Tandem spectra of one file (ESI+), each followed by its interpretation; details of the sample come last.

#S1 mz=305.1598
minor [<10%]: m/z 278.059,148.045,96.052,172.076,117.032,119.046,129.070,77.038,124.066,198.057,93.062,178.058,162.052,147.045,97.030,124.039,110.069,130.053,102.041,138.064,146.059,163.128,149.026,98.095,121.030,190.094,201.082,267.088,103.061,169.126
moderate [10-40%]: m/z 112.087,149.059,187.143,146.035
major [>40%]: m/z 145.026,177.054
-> Fragments with one fitting formula: 77.038 C6H5+. Formula candidates: C15H21N4O3+, score 0.22. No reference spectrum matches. Elutes at 3.5 min.

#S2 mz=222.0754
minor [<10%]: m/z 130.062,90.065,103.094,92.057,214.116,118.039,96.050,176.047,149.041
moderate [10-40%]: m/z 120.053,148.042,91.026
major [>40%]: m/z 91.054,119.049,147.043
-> Tentatively 2-[[(E)-3-(4-hydroxyphenyl)prop-2-enoyl]amino]acetic acid, O=C(O)CNC(=O)C=Cc1ccc(O)cc1 or a related isomer (C11H11NO4, [M+H]+). Estimated probability 0.51. Elutes at 3.0 min.
Possible structures for C11H11NO4 [M+H]+ (probability): 2-[[(E)-3-(4-hydroxyphenyl)prop-2-enoyl]amino]acetic acid, O=C(O)CNC(=O)C=Cc1ccc(O)cc1 (42%); O=C(O)CNC(=O)C=Cc1cccc(O)c1 (in silico) (3%); none of these (55%)
Fragment ions: 91.054: C7H7+; 119.049: C8H7O+; 147.043: C9H7O2+ (loss of C2H5NO2)

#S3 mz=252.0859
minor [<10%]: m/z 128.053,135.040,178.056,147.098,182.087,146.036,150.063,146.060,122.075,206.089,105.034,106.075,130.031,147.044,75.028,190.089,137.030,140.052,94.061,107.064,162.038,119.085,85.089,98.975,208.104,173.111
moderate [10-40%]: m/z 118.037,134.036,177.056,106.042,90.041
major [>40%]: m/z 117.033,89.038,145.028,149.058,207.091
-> Composition C12H14NO5+; not identified further. A better scan would help confirm this. Estimated probability 0.93. Elutes at 3.2 min.
Fragment ions: 89.038: C7H5+; 105.034: C7H5O+; 106.042: C7H6O+•; 117.033: C8H5O+; 119.085: C9H11+; 134.036: C8H6O2+•; 145.028: C9H5O2+; 146.060: C9H8NO+; 147.044: C9H7O2+

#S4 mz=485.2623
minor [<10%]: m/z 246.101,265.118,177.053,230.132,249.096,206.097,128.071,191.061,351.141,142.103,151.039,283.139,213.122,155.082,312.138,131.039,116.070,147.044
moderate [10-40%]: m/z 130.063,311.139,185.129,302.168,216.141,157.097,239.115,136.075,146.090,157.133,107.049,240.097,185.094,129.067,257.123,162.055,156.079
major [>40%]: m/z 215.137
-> Fragments with one fitting formula: 128.071 C6H10NO2+, 116.070 C5H10NO2+, 107.049 C7H7O+. No formula scored well. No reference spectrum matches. Elutes at 3.1 min.

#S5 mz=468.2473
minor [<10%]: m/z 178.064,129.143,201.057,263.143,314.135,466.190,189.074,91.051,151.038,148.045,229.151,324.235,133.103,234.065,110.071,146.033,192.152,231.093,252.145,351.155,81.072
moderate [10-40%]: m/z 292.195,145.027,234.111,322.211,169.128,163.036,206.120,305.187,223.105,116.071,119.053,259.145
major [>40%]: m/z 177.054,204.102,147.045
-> C26H34N3O5+; most likely C26H33N3O5 as [M+H]+. No structure assigned. Estimated probability 0.80. Elutes at 3.7 min.
Possible structures for C26H33N3O5 [M+H]+ (probability): COc1cc(C=CC(=O)NCCCCNCCCNC(=O)C=Cc2ccc(O)cc2)ccc1O (15%); COc1cc(C=CC(=O)N(CCCN)CCCCNC(=O)C=Cc2ccc(O)cc2)ccc1O (5%); COc1cc(C=CC(=O)NCCCNCCCCNC(=O)C=Cc2ccc(O)cc2)ccc1O (4%); COc1cc(C=CC(=O)N(CCCCN)CCCNC(=O)C=Cc2ccc(O)cc2)ccc1O (4%); COc1cc(C=CC(=O)NCCCCNCCCNC(=O)C=Cc2cccc(O)c2)ccc1O (in silico) (3%); none of these (69%)
Fragment ions: 91.051: C2H7N2O2+; 110.071: C5H8N3+; 116.071: C5H10NO2+; 147.045: C9H7O2+; 177.054: C10H9O3+; 204.102: C12H14NO2+; 234.065: C14H8N3O+; 234.111: C13H16NO3+; 259.145: C15H19N2O2+; 263.143: C19H19O+; 305.187: C17H25N2O3+; 322.211: C17H28N3O3+

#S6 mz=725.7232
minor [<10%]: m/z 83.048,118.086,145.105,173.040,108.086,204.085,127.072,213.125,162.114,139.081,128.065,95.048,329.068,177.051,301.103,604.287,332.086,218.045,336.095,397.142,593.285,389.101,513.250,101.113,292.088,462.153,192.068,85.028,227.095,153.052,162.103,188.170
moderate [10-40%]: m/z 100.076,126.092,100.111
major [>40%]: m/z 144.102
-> Fragments with one fitting formula: 144.102 C7H14NO2+, 126.092 C7H12NO+, 118.086 C5H12NO2+, 100.111 C6H14N+, 100.076 C5H10NO+. No formula scored well. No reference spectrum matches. Elutes at 3.0 min.

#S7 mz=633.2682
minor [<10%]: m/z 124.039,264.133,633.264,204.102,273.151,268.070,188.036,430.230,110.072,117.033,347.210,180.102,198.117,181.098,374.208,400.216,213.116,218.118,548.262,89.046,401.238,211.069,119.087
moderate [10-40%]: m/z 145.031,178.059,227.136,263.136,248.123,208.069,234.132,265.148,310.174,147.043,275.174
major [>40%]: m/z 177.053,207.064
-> Best ion formula, uncertain: C31H41N2O12+. A better scan would help confirm this. Elutes at 3.7 min.

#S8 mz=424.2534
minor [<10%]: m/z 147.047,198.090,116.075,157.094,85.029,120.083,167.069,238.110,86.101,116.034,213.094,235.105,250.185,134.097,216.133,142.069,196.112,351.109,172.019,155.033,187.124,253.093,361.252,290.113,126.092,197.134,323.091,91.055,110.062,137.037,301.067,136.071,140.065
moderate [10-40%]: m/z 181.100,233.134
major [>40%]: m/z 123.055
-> Fragments with one fitting formula: 134.097 C9H12N+, 126.092 C7H12NO+, 116.034 C4H6NO3+, 91.055 C7H7+, 85.029 C4H5O2+. No formula scored well. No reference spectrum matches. Elutes at 3.2 min.

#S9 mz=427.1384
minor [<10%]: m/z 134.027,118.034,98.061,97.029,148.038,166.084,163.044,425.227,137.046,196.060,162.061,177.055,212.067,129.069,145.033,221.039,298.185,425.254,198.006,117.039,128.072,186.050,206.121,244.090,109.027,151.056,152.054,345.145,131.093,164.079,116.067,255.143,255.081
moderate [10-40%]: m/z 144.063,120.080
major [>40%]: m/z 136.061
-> Best ion formula, uncertain: C16H23N6O6S+. Estimated probability 0.56. Elutes at 2.5 min.
Possible structures for C16H22N6O6S [M+H]+ (probability): CC(=O)NC(CCSCC1OC(n2cnc3c(N)ncnc32)C(O)C1O)C(=O)O (in silico) (6%); CC(=O)N(CC1OC(n2cnc3c(N)ncnc32)C(O)C1O)C(CCS)C(=O)O (4%); none of these (90%)
Fragment ions: 97.029: C5H5O2+; 98.061: C5H8NO+; 120.080: C8H10N+; 134.027: C4H8NO2S+; 137.046: C5H5N4O+; 145.033: C6H9O2S+; 148.038: C8H6NO2+; 186.050: C6H8N3O4+; 212.067: C8H10N3O4+

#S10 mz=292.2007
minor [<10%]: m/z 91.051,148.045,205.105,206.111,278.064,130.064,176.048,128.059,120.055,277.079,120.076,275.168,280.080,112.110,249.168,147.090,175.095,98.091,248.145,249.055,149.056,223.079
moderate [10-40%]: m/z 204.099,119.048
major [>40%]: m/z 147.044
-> Formula candidates: C16H26N3O2+, score 0.11. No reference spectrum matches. Elutes at 3.8 min.

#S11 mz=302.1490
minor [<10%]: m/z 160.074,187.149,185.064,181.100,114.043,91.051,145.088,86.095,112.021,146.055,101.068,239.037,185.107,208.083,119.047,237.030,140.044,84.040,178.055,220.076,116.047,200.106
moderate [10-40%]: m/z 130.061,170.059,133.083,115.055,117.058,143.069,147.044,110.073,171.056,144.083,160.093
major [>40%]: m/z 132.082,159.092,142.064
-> C16H20N3O3+; most likely C16H19N3O3 as [M+H]+. No structure assigned. Estimated probability 0.71. Elutes at 3.3 min.
Possible structures for C16H19N3O3 [M+H]+ (probability): trp-pro, NC(Cc1c[nH]c2ccccc12)C(=O)N1CCCC1C(=O)O (15%); NC(Cc1cc2ccccc2[nH]1)C(=O)N1CCCC1C(=O)O (4%); none of these (81%)
Fragment ions: 86.095: C5H12N+; 91.051: C2H7N2O2+; 115.055: C9H7+; 130.061: C4H8N3O2+; 132.082: C9H10N+; 140.044: C5H6N3O2+; 146.055: C4H8N3O3+; 147.044: C9H7O2+; 159.092: C10H11N2+; 170.059: C11H8NO+; 171.056: C10H7N2O+; 181.100: C14H13+; 185.107: C12H13N2+; 200.106: C13H14NO+; 220.076: C15H10NO+ (loss of CH10N2O2)

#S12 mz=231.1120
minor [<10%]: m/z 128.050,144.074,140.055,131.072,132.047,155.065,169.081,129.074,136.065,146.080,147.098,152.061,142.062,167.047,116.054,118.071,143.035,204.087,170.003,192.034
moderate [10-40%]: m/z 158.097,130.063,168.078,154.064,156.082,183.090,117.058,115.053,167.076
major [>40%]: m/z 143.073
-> Likely Tetrahydroharman-3-carboxylic acid, CC1NC(C(=O)O)Cc2c1[nH]c1ccccc21 (C13H14N2O2, [M+H]+). A better scan would help confirm this. Estimated probability 0.70. Elutes at 3.2 min.
Possible structures for C13H14N2O2 [M+H]+ (probability): Tetrahydroharman-3-carboxylic acid, CC1NC(C(=O)O)Cc2c1[nH]c1ccccc21 (70%); CC1NCC(C(=O)O)c2c1[nH]c1ccccc21 (6%); none of these (24%)
Fragment ions: 117.058: C8H7N+•; 128.050: C9H6N+; 143.073: C10H9N+•; 154.064: C11H8N+ (loss of C2H7NO2); 158.097: C11H12N+ (loss of C2H3NO2)

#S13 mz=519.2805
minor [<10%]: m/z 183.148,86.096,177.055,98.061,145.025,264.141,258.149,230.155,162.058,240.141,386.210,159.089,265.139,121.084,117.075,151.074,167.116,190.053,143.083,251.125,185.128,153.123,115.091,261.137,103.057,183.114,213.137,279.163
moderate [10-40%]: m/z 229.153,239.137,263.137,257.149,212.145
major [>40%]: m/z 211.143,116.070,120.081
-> C26H39N4O7+; most likely C26H38N4O7 as [M+H]+. No structure assigned. Estimated probability 0.88. Elutes at 3.6 min.
Fragment ions: 86.096: C5H12N+; 98.061: C5H8NO+; 116.070: C5H10NO2+; 120.081: C8H10N+; 177.055: C10H9O3+; 183.148: C10H19N2O+; 211.143: C11H19N2O2+; 229.153: C11H21N2O3+; 239.137: C12H19N2O3+; 257.149: C12H21N2O4+; 258.149: C16H20NO2+

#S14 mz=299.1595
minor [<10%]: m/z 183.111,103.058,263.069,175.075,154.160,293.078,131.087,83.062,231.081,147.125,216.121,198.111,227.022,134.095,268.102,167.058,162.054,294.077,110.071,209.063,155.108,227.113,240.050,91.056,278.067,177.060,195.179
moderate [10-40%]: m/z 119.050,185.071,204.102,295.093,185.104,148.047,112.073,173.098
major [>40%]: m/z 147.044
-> Fragments with one fitting formula: 134.095 C9H12N+, 110.071 C5H8N3+. No formula scored well. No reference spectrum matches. Elutes at 3.7 min.

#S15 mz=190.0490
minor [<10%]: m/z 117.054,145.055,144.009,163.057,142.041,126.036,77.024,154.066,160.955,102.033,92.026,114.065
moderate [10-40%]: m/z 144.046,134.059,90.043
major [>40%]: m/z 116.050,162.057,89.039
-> Composition C10H8NO3+; not identified further. A better scan would help confirm this. Estimated probability 0.94. Elutes at 2.7 min.
Fragment ions: 89.039: C7H5+; 116.050: C8H6N+ (loss of C2H2O3); 134.059: C8H8NO+ (loss of C2O2)

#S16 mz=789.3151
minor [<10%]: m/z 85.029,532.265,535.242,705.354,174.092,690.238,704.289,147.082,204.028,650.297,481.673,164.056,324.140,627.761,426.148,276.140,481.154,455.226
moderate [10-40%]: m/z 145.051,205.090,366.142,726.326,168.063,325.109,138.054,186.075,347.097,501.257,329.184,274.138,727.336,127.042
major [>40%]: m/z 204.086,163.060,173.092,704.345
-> Fragments with one fitting formula: 85.029 C4H5O2+. No formula scored well. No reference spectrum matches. Elutes at 2.6 min.

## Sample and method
Organism or sample type: Mus musculus
Acquired on: maXis
Study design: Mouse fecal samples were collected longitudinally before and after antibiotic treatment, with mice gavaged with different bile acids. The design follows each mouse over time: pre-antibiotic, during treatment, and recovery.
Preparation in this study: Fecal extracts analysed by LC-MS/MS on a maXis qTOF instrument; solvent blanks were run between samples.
Material: feces
Time: 48 hours
Method: maXis qTOF, LC-MS/MS
Treatment: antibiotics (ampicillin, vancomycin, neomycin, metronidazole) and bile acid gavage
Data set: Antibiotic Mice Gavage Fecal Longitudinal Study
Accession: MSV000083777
